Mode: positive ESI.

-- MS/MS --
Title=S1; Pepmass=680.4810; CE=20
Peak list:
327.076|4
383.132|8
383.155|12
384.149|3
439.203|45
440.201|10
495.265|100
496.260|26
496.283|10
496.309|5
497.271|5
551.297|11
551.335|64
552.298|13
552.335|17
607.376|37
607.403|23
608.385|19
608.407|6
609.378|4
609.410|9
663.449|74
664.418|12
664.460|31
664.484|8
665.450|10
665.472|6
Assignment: Ion formula probably C42H67NO4P+. Likely class: Organic phosphoric acids and derivatives. RT = 5.3 min.
Assigned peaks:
- 439.203: C26H32O4P+
- 440.201: C25H31NO4P+
- 495.265: C30H40O4P+
- 496.260: C29H39NO4P+
- 552.335: C34H49O4P+•
- 608.385: C37H55NO4P+ loss of C5H12
- 663.449: C42H64O4P+ loss of NH3
- 664.460: C42H65O4P+•

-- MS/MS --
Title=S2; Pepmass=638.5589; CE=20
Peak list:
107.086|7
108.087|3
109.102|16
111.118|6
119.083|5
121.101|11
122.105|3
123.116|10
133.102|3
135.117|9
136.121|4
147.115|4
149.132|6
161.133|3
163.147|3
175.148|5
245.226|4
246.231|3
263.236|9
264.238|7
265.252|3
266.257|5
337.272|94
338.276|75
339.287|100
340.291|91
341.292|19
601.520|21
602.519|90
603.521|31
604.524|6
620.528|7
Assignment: Ion formula probably C39H74NO5+. The selected precursor is its M+2 isotope peak. RT = 5.3 min

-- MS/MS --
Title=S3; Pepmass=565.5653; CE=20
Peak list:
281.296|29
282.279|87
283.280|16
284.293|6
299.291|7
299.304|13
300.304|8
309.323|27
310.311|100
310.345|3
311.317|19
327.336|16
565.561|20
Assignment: [M+H]+ of C36H72N2O2; probably N-[2-(hexadecanoylamino)ethyl]octadecanamide, CCCCCCCCCCCCCCCCCC(=O)NCCNC(=O)CCCCCCCCCCCCCCC or a near isomer. Likely class: Fatty Acyls. RT = 5.3 min.
Assigned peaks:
- 281.296: C18H37N2+
- 282.279: C18H36NO+
- 284.293: C18H38NO+
- 299.304: C18H39N2O+
- 310.311: C20H40NO+
- 327.336: C20H43N2O+
- 565.561: C36H73N2O2+ precursor
Chance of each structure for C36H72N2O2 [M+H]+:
- N-[2-(hexadecanoylamino)ethyl]octadecanamide, CCCCCCCCCCCCCCCCCC(=O)NCCNC(=O)CCCCCCCCCCCCCCC 0.73
- none of these 0.27

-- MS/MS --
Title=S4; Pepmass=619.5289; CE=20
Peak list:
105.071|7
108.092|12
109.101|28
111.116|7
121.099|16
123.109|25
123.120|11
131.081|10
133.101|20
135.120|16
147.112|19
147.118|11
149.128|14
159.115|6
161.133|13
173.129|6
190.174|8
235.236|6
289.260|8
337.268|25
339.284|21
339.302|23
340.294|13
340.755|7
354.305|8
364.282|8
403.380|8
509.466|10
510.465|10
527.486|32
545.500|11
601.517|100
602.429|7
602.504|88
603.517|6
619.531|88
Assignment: Likely formula C39H70O5 ([M+H]+, ion C39H71O5+). RT = 5.3 min

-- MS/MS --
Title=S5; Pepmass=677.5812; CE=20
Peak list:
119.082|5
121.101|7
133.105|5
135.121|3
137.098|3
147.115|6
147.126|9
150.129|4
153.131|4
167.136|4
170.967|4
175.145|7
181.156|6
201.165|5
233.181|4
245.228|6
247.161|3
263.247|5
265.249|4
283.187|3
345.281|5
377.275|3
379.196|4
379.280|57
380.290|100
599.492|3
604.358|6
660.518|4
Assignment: Ion formula probably C41H77N2O5+. This ion alone may not settle the call. RT = 5.4 min.
Assigned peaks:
- 119.082: C4H11N2O2+
- 121.101: C9H13+
- 175.145: C8H19N2O2+
- 201.165: C15H21+
- 245.228: C18H29+
- 263.247: C17H31N2+
- 345.281: C23H37O2+
- 380.290: C23H40O4+•

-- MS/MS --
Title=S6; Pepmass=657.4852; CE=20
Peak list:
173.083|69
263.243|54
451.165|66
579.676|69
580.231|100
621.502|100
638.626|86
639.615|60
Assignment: Composition C39H70KO5+; not identified further. This ion alone may not settle the call. RT = 5.4 min

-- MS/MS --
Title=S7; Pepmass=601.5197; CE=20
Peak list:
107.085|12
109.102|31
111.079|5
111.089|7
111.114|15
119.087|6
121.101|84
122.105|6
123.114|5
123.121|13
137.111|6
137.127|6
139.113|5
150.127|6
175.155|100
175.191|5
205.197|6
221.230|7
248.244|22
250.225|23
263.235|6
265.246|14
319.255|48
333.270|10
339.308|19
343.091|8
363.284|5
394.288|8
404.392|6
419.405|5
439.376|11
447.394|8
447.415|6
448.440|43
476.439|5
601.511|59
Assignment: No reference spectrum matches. No confident formula. Fragments with one fitting formula: 121.101 C9H13+, 119.087 C9H11+. RT = 5.4 min

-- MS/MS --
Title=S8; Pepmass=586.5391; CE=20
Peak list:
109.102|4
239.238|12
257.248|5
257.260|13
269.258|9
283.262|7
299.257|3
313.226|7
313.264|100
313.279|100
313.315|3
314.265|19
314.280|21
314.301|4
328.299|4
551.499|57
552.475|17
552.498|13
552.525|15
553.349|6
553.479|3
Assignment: Composition C35H72NO5+; not identified further. Likely class: Glycerolipids. RT = 5.5 min.
Assigned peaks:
- 109.102: C8H13+
- 239.238: C16H31O+
- 257.248: C16H33O2+
- 283.262: C18H35O2+
- 313.279: C22H35N+•
- 551.499: C35H67O4+ loss of H2O + NH3
- 552.498: C34H66NO4+ loss of CH6O

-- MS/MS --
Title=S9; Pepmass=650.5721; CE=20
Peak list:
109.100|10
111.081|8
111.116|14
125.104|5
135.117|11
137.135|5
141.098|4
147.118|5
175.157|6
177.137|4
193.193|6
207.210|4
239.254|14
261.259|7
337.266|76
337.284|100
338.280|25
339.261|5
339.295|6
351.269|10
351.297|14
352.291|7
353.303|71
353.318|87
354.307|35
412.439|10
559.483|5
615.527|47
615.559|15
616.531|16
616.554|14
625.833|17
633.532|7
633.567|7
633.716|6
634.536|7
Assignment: Ion formula probably C40H76NO5+. RT = 5.6 min

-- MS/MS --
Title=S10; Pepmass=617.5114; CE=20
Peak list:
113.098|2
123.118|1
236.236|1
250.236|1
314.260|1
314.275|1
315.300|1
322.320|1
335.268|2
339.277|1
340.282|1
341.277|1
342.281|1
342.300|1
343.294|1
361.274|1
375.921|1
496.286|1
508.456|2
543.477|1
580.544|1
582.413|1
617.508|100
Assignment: Composition C37H70NaO5+; not identified further. This ion alone may not settle the call. RT = 5.6 min

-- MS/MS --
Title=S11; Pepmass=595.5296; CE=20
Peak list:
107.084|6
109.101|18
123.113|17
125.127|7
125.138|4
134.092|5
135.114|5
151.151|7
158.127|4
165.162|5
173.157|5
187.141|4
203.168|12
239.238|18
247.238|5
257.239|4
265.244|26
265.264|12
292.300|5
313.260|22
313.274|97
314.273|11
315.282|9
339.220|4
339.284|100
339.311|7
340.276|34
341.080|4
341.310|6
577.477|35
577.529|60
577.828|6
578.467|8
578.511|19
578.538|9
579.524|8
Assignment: Composition C37H71O5+; not identified further. Some main peaks are unassigned, so the spectrum may be mixed. RT = 5.6 min

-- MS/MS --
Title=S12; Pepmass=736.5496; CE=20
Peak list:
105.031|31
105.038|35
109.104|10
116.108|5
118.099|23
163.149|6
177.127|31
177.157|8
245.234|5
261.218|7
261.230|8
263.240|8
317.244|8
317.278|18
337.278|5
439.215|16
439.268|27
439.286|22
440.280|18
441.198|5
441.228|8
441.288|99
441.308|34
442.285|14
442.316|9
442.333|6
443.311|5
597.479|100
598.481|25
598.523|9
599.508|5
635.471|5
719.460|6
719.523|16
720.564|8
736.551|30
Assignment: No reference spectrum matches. No confident formula. Precursor loses NH3 to 719.523. Fragments with one fitting formula: 163.149 C12H19+, 118.099 C4H12N3O+, 116.108 C6H14NO+. RT = 5.7 min

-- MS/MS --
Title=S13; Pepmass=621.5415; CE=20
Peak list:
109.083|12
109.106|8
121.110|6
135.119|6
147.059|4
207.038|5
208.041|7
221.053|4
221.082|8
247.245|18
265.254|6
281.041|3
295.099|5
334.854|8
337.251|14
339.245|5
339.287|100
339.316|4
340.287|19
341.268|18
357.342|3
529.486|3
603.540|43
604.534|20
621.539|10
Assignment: Likely formula C39H72O5 ([M+H]+, ion C39H73O5+). Likely class: Glycerolipids. RT = 5.7 min.
Assigned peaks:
- 265.254: C18H33O+
- 337.251: C24H33O+
- 339.287: C21H39O3+
- 341.268: C20H37O4+
- 621.539: C39H73O5+ precursor

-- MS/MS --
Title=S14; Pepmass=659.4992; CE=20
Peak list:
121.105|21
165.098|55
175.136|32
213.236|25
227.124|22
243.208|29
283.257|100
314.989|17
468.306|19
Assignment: Composition C39H72KO5+; not identified further. This ion alone may not settle the call. Some main peaks are unassigned, so the spectrum may be mixed. RT = 5.7 min

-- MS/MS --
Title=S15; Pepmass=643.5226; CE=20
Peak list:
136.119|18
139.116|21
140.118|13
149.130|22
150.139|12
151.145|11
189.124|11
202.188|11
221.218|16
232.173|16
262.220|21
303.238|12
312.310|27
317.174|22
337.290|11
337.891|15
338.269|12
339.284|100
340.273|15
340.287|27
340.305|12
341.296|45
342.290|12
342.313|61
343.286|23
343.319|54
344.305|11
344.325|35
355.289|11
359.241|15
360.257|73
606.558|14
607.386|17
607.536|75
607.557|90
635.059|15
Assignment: Composition C39H72NaO5+; not identified further. This ion alone may not settle the call. RT = 5.7 min

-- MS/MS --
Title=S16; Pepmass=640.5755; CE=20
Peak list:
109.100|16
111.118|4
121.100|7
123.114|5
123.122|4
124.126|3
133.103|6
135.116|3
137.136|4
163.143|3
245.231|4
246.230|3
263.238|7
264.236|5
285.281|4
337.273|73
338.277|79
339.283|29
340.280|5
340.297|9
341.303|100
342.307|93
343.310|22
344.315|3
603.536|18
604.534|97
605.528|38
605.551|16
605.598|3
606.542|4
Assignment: Composition C39H76NO5+; not identified further. Likely class: Glycerolipids. The selected precursor is its M+2 isotope peak. RT = 5.7 min

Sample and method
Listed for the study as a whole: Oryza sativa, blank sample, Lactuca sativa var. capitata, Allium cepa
Mass spectrometer: Waters Xevo G2 Q-Tof
Sample metadata: tissue: seed; organism: Cucurbita maxima
Dataset: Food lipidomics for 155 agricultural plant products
